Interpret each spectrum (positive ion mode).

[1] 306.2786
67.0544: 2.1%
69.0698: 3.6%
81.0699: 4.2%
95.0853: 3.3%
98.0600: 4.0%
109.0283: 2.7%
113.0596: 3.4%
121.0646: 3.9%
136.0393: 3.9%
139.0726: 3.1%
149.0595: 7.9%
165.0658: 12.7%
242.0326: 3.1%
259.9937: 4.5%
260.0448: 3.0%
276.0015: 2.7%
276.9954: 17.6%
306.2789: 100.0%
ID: Tentative composition C20H36NO+. RT = 0.6 min

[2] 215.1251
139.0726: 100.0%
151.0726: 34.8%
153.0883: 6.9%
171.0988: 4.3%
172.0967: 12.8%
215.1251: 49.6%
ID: Tentatively 2-N,4-N-bis(methoxymethyl)-1,3,5-triazine-2,4,6-triamine, COCNc1nc(N)nc(NCOC)n1 (C7H14N6O2, [M+H]+). Class: Triazines. (p = 0.67). RT = 0.6 min.
Ranked candidates for C7H14N6O2 [M+H]+: 2-N,4-N-bis(methoxymethyl)-1,3,5-triazine-2,4,6-triamine, COCNc1nc(N)nc(NCOC)n1, p=0.67 | 2-N,2-N-bis(methoxymethyl)-1,3,5-triazine-2,4,6-triamine, COCN(COC)c1nc(N)nc(N)n1, p=0.10 | something else, p=0.23

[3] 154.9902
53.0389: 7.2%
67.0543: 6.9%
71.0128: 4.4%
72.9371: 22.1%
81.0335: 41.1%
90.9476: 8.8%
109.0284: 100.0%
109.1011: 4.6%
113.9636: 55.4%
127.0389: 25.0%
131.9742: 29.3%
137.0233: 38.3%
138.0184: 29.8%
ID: Probably not a sample metabolite as such: iron adduct ion, FeC4H7N2O+. (p = 0.93). RT = 0.6 min

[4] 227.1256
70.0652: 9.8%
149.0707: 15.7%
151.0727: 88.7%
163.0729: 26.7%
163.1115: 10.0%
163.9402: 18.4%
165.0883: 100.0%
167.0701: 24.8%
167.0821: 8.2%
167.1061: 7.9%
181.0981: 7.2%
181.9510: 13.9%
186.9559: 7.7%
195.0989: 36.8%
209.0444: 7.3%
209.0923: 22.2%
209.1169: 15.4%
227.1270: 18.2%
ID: Precursor loses CH4O to 195.0989. Fragments with one fitting formula: 70.0652 C4H8N+. Formula: undetermined. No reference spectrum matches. RT = 0.6 min

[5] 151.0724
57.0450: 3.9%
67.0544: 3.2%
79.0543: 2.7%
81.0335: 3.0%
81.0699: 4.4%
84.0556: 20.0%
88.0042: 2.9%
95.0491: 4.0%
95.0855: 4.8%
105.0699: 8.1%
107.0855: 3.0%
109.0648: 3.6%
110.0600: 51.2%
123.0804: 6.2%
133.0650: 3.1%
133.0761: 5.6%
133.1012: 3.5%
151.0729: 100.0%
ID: Fragments with one fitting formula: 110.0600 C6H8NO+, 109.0648 C7H9O+, 95.0855 C7H11+, 95.0491 C6H7O+, 84.0556 C3H6N3+, 81.0699 C6H9+, 81.0335 C5H5O+, 79.0543 C6H7+, 67.0544 C5H7+, 57.0450 C2H5N2+. Formula: undetermined. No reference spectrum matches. RT = 0.6 min

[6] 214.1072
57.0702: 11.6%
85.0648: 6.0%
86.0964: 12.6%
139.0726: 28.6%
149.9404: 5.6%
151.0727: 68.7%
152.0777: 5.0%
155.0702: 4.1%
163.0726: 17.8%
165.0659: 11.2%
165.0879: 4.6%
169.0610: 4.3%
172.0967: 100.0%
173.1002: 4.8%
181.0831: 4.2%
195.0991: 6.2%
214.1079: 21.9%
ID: Likely formula C10H15NO4 ([M+H]+, ion C10H16NO4+). RT = 0.6 min

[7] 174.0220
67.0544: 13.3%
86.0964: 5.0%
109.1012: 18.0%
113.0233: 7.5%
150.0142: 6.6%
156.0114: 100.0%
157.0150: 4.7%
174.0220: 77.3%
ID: Tentative composition C6H8NO3S+. (p = 0.64). RT = 0.6 min.
Ranked candidates for C6H7NO3S [M+H]+: 2-(1-hydroxyethyl)-1,3-thiazole-4-carboxylic acid, CC(O)c1nc(C(=O)O)cs1, p=0.14 | something else, p=0.86
Annotated peaks: 174.0220: precursor | 156.0114: C6H6NO2S+ | 113.0233: C5H5O3+ | 67.0544: C5H7+

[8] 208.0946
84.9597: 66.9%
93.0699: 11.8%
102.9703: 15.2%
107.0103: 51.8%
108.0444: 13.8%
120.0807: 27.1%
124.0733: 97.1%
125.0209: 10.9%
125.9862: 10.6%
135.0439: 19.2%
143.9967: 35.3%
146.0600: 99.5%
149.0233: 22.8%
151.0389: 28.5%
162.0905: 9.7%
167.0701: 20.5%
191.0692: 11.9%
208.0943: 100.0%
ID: Composition C9H15NNaO3+; not identified further. Another ion of the same compound would help confirm this. RT = 0.7 min

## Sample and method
Organism or sample type: Alternaria
Mass spectrometer: Q Exactive
Method: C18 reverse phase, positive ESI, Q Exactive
Material: fungal culture extract
Time: 3 weeks
Extract: ethyl acetate
Project: Chemical and Genetic Fungal Diversity
